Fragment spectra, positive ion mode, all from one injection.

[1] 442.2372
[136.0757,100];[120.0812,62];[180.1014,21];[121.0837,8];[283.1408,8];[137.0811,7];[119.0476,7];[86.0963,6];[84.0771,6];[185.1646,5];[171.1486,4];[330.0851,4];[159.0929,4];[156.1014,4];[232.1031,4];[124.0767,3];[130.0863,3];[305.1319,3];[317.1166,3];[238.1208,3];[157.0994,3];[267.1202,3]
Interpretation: Likely formula C24H31N3O5 ([M+H]+, ion C24H32N3O5+). Likely class: Carboxylic acids and derivatives. Retention 219 s.
Chance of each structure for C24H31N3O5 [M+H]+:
Tyr-Phe-Leu, CC(C)CC(NC(=O)C(Cc1ccccc1)NC(=O)C(N)Cc1ccc(O)cc1)C(=O)O, p=0.09
Phe-Tyr-Leu, CC(C)CC(NC(=O)C(Cc1ccc(O)cc1)NC(=O)C(N)Cc1ccccc1)C(=O)O, p=0.08
Phe-Tyr-Ile, CCC(C)C(NC(=O)C(Cc1ccc(O)cc1)NC(=O)C(N)Cc1ccccc1)C(=O)O, p=0.06
Tyr-Phe-Ile, CCC(C)C(NC(=O)C(Cc1ccccc1)NC(=O)C(N)Cc1ccc(O)cc1)C(=O)O, p=0.04
something else, p=0.73
Fragment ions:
86.0963 = C5H12N+
120.0812 = C8H10N+
136.0757 = C8H10NO+
171.1486 = C9H19N2O+
180.1014 = C10H14NO2+
185.1646 = C10H21N2O+

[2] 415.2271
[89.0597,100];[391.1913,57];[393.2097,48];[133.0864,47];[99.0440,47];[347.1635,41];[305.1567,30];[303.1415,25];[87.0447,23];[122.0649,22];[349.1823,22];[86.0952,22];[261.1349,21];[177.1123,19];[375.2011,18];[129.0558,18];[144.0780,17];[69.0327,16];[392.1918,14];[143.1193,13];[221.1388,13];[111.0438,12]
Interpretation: Small ions: 111.0438 C6H7O2+, 99.0440 C5H7O2+, 89.0597 C4H9O2+. Commonly read as 89.0597 (polyethylene glycol unit), though other structures fit. Formula: undetermined. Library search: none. Retention 220 s.

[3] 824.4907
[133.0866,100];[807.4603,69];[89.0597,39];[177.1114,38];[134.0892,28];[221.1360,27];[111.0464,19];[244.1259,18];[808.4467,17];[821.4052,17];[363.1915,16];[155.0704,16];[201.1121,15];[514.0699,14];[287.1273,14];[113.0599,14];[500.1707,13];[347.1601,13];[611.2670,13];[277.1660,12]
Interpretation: Small ions: 155.0704 C8H11O3+, 113.0599 C6H9O2+, 89.0597 C4H9O2+. Commonly read as 89.0597 (polyethylene glycol unit), though other structures fit. Formula: undetermined. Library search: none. Retention 220 s.

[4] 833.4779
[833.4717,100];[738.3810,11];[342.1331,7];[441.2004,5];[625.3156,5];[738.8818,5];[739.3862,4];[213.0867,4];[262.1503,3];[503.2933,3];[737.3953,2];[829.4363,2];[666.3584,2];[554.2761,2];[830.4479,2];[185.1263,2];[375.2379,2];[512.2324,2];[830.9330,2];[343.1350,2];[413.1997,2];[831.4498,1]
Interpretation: Ion formula probably C36H74NaO19+. A better scan would help confirm this. Retention 226 s.

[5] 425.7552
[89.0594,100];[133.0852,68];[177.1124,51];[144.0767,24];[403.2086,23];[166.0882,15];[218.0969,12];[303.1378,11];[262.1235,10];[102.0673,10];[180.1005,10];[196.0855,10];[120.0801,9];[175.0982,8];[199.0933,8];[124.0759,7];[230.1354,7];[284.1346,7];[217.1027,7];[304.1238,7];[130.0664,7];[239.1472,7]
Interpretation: Small ions: 144.0767 C5H10N3O2+, 124.0759 C7H10NO+, 120.0801 C8H10N+, 89.0594 C4H9O2+. Commonly read as 89.0594 (polyethylene glycol unit), though other structures fit. Formula: undetermined. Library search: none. Retention 226 s.

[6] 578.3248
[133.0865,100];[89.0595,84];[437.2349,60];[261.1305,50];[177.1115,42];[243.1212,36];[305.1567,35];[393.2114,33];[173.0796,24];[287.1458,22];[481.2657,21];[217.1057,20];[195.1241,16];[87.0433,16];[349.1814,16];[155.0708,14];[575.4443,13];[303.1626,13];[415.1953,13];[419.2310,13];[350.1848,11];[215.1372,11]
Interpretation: Small ions: 89.0595 C4H9O2+, 87.0433 C4H7O2+. Commonly read as 89.0595 (polyethylene glycol unit), though other structures fit. Formula: undetermined. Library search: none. Retention 227 s.

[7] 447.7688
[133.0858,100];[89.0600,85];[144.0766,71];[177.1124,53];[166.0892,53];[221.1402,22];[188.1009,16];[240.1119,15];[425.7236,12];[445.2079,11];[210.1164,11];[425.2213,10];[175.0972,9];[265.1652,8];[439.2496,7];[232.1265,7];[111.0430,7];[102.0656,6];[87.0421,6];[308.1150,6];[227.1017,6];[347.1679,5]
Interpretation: Small ions: 144.0766 C5H10N3O2+, 133.0858 C6H13O3+, 102.0656 C3H8N3O+, 89.0600 C4H9O2+. Commonly read as 133.0858 (polyethylene glycol unit), 89.0600 (polyethylene glycol unit), though other structures fit. Formula: undetermined. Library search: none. Retention 228 s.

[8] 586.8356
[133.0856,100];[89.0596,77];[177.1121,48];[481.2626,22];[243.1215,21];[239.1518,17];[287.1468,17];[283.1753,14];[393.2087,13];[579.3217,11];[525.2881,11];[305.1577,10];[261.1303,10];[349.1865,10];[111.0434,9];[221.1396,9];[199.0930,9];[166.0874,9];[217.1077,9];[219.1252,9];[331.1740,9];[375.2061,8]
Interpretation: Small ions: 133.0856 C6H13O3+, 89.0596 C4H9O2+. Commonly read as 133.0856 (polyethylene glycol unit), 89.0596 (polyethylene glycol unit), though other structures fit. Formula: undetermined. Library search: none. Retention 229 s.

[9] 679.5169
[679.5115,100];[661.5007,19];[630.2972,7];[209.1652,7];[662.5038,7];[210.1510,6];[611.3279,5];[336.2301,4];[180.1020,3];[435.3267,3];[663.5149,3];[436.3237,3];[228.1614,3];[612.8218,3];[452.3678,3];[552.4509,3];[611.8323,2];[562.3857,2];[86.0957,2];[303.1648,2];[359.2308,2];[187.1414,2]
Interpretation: Losses from the precursor: H2O to 661.5007. Small ions: 86.0957 C5H12N+. Formula: undetermined. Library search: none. Retention 229 s.

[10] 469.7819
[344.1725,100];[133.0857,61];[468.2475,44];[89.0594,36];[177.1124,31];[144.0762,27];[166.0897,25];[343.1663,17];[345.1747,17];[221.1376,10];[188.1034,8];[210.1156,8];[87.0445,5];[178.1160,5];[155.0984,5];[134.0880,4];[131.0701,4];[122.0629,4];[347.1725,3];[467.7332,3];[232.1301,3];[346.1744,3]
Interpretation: Small ions: 144.0762 C5H10N3O2+, 133.0857 C6H13O3+, 89.0594 C4H9O2+, 87.0445 C4H7O2+. Commonly read as 133.0857 (polyethylene glycol unit), 89.0594 (polyethylene glycol unit), though other structures fit. Formula: undetermined. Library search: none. Retention 231 s.

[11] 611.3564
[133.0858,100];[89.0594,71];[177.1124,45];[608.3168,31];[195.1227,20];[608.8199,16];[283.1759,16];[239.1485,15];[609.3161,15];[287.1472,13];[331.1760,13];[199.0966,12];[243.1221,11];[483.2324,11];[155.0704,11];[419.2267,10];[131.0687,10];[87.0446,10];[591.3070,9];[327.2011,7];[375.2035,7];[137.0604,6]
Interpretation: Small ions: 155.0704 C8H11O3+, 133.0858 C6H13O3+, 89.0594 C4H9O2+. Commonly read as 133.0858 (polyethylene glycol unit), 89.0594 (polyethylene glycol unit), though other structures fit. Formula: undetermined. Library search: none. Retention 233 s.

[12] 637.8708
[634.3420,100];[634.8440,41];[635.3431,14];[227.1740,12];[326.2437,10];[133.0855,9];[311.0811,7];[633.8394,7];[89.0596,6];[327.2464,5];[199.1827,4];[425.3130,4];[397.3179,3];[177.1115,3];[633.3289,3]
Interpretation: Small ions: 133.0855 C6H13O3+, 89.0596 C4H9O2+. Formula: undetermined. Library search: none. Retention 233 s.

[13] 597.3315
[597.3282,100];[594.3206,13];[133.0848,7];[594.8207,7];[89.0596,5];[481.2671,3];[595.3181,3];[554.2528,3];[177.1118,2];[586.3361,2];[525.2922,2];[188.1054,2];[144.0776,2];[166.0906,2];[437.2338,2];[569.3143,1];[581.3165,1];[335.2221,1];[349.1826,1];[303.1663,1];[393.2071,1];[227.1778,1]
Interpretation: Small ions: 89.0596 C4H9O2+. Commonly read as 89.0596 (polyethylene glycol unit), though other structures fit. Formula: undetermined. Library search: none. Retention 237 s.

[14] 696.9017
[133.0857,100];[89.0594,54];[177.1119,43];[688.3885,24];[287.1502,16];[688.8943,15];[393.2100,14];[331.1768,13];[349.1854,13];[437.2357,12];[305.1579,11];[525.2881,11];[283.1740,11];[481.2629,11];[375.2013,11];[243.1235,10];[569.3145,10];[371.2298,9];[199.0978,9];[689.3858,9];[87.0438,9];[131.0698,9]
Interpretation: Small ions: 133.0857 C6H13O3+, 131.0698 C6H11O3+, 89.0594 C4H9O2+, 87.0438 C4H7O2+. Commonly read as 133.0857 (polyethylene glycol unit), 89.0594 (polyethylene glycol unit), though other structures fit. Formula: undetermined. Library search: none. Retention 240 s.

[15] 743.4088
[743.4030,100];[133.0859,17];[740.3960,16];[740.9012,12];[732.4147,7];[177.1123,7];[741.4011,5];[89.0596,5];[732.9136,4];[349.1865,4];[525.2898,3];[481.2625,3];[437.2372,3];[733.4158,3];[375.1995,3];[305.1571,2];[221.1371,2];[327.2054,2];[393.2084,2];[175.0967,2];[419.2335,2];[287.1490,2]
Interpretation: Small ions: 133.0859 C6H13O3+, 89.0596 C4H9O2+. Commonly read as 133.0859 (polyethylene glycol unit), 89.0596 (polyethylene glycol unit), though other structures fit. Formula: undetermined. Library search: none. Retention 240 s.

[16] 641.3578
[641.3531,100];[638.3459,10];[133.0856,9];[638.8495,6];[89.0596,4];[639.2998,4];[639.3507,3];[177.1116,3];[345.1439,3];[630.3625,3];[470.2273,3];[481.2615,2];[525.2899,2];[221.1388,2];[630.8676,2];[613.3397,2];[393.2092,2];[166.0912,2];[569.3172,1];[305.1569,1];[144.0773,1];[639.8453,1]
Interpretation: Small ions: 133.0856 C6H13O3+, 89.0596 C4H9O2+. Commonly read as 133.0856 (polyethylene glycol unit), 89.0596 (polyethylene glycol unit), though other structures fit. Formula: undetermined. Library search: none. Retention 241 s.

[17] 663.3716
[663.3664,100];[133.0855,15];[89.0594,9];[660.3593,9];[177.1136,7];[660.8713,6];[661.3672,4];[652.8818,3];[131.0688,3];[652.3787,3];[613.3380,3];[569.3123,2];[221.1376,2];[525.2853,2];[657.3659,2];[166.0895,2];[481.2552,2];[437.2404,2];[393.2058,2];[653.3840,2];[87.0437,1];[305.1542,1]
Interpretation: Small ions: 133.0855 C6H13O3+, 89.0594 C4H9O2+, 87.0437 C4H7O2+. Commonly read as 133.0855 (polyethylene glycol unit), 89.0594 (polyethylene glycol unit), though other structures fit. Formula: undetermined. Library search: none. Retention 244 s.

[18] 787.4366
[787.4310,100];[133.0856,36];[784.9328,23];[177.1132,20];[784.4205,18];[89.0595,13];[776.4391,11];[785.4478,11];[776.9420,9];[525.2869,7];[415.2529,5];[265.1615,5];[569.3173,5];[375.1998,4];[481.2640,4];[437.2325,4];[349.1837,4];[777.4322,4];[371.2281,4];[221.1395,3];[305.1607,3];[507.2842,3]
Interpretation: Small ions: 133.0856 C6H13O3+, 89.0595 C4H9O2+. Commonly read as 133.0856 (polyethylene glycol unit), 89.0595 (polyethylene glycol unit), though other structures fit. Formula: undetermined. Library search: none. Retention 244 s.

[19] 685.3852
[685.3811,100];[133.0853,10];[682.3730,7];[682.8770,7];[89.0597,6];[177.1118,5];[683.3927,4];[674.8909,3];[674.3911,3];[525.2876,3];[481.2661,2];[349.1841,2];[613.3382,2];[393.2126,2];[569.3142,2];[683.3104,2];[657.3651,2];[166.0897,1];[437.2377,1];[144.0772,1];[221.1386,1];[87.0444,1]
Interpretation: Small ions: 89.0597 C4H9O2+, 87.0444 C4H7O2+. Commonly read as 89.0597 (polyethylene glycol unit), though other structures fit. Formula: undetermined. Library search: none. Retention 245 s.

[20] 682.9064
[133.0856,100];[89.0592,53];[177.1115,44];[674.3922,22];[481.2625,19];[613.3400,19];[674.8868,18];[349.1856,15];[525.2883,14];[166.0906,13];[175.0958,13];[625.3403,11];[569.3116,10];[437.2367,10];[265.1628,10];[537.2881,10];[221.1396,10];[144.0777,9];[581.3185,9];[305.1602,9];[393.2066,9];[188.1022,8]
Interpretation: Small ions: 133.0856 C6H13O3+, 89.0592 C4H9O2+. Commonly read as 133.0856 (polyethylene glycol unit), 89.0592 (polyethylene glycol unit), though other structures fit. Formula: undetermined. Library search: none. Retention 246 s.

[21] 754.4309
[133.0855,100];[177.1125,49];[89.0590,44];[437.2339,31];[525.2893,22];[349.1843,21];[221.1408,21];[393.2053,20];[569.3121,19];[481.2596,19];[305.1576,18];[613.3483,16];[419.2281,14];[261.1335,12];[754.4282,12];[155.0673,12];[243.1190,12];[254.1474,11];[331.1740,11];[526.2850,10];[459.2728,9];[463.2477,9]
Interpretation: Small ions: 133.0855 C6H13O3+, 89.0590 C4H9O2+. Commonly read as 133.0855 (polyethylene glycol unit), 89.0590 (polyethylene glycol unit), though other structures fit. Formula: undetermined. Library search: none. Retention 246 s.

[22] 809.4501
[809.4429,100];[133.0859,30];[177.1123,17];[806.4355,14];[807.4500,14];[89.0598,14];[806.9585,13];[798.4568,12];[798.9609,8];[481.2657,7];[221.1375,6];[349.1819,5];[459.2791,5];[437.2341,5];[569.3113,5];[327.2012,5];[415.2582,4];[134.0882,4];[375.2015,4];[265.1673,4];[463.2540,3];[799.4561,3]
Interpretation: Small ions: 133.0859 C6H13O3+, 89.0598 C4H9O2+. Commonly read as 133.0859 (polyethylene glycol unit), 89.0598 (polyethylene glycol unit), though other structures fit. Formula: undetermined. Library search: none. Retention 246 s.

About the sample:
Source: Homo sapiens
Mass spectrometer: maXis
Preparation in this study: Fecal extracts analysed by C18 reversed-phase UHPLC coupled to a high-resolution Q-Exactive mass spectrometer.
Study design: Untargeted metabolomics of human fecal samples from people with inflammatory bowel disease (Crohn's disease, ulcerative colitis) and healthy people, to relate metabolite profiles to disease group and severity. Runs include extraction blanks, no-injection blanks and standard mixes.
Sample: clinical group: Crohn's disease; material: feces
Study: IBD Severity Part 2 Human Samples
Tags: Human, IBD, Fecal, Serum
Accession: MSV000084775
